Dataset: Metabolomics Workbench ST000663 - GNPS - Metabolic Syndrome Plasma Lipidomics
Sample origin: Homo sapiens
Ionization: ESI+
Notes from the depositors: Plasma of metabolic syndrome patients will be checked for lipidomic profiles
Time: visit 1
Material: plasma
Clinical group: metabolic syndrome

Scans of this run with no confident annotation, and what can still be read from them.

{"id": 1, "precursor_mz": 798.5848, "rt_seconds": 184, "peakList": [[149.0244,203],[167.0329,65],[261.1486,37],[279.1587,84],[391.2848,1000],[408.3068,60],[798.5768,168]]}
Likely formula C24H38O4 ([2M+NH4]+, ion C48H80NO8+). This ion alone may not settle the call. Confidence 0.80.
Peak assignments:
  149.0244 = C8H5O3+
  167.0329 = C8H7O4+
  279.1587 = C16H23O4+
  391.2848 = C24H39O4+

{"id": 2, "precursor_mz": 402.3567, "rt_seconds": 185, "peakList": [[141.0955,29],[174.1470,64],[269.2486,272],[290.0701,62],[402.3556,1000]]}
Ion formula probably C23H48NO4+. Confidence 0.89.
Peak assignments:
  269.2486 = C17H33O2+ loss of C6H15NO2
  402.3556 = C23H48NO4+ precursor

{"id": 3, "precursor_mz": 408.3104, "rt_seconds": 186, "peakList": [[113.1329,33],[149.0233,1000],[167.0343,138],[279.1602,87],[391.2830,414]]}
Likely formula C24H38O4 ([M+NH4]+, ion C24H42NO4+). Class: Benzene and substituted derivatives. Confidence 0.87.
Ranked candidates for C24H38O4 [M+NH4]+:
  Bis(2-ethylhexyl) terephthalate, CCCCC(CC)COC(=O)c1ccc(C(=O)OCC(CC)CCCC)cc1 (0.30)
  bis(2-ethylhexyl) benzene-1,3-dicarboxylate, CCCCC(CC)COC(=O)c1cccc(C(=O)OCC(CC)CCCC)c1 (0.09)
  dioctyl benzene-1,4-dicarboxylate, CCCCCCCCOC(=O)c1ccc(C(=O)OCCCCCCCC)cc1 (0.06)
  bis(6-methylheptyl) benzene-1,3-dicarboxylate, CC(C)CCCCCOC(=O)c1cccc(C(=O)OCCCCCC(C)C)c1 (0.04)
  dioctyl benzene-1,3-dicarboxylate, CCCCCCCCOC(=O)c1cccc(C(=O)OCCCCCCCC)c1 (0.04)
  other (0.47)
Peak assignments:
  149.0233 = C8H5O3+
  167.0343 = C8H7O4+
  279.1602 = C16H23O4+ loss of C8H19N
  391.2830 = C24H39O4+ loss of NH3

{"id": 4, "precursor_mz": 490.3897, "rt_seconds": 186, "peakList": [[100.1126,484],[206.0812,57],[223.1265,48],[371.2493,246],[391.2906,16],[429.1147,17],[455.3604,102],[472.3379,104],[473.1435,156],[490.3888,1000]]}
Ion formula probably C30H52NO4+.

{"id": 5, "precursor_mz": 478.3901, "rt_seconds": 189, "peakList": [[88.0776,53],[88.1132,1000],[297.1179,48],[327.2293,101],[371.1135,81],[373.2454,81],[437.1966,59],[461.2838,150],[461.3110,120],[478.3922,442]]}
Ion formula probably C29H52NO4+. This scan alone may not settle the call. Confidence 0.87.
Peak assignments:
  88.1132 = C5H14N+
  478.3922 = C29H52NO4+ precursor

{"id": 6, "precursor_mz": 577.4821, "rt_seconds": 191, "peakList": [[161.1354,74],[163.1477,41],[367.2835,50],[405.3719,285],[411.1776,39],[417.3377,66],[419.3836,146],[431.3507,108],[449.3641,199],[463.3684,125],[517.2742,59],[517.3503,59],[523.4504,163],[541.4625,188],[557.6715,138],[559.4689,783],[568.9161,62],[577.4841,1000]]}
Ion formula probably C36H65O5+. Confidence 0.56.
Peak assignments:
  163.1477 = C12H19+
  367.2835 = C22H39O4+
  405.3719 = C27H49O2+ loss of C9H16O3
  417.3377 = C27H45O3+ loss of C9H20O2
  431.3507 = C28H47O3+ loss of C8H18O2
  449.3641 = C28H49O4+ loss of C8H16O
  523.4504 = C36H59O2+ loss of 3 H2O
  541.4625 = C36H61O3+ loss of 2 H2O
  559.4689 = C36H63O4+ loss of H2O
  577.4841 = C36H65O5+ precursor

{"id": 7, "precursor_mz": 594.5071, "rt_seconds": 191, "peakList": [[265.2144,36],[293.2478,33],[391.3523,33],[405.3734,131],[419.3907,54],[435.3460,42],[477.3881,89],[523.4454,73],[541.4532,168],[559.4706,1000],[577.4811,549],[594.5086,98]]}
Likely formula C36H64O5 ([M+NH4]+, ion C36H68NO5+). Confidence 0.86.
Peak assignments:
  405.3734 = C27H49O2+ loss of C9H19NO3
  419.3907 = C28H51O2+ loss of C8H17NO3
  435.3460 = C27H47O4+ loss of C9H21NO
  559.4706 = C36H63O4+ loss of H2O + NH3
  577.4811 = C36H65O5+ loss of NH3
  594.5086 = C36H68NO5+ precursor

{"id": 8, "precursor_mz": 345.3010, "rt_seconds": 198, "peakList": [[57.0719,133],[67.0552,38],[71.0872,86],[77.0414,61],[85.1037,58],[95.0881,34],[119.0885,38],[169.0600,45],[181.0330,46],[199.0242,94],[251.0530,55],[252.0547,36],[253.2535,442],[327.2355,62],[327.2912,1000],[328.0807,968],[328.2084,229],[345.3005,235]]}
Tentatively the lipid MG 17:0 (C20H40O4, [M+H]+). This scan alone may not settle the call. Confidence 0.51.
Peak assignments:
  253.2535 = C17H33O+ loss of C3H8O3
  327.2912 = C20H39O3+ loss of H2O
  345.3005 = C20H41O4+ precursor
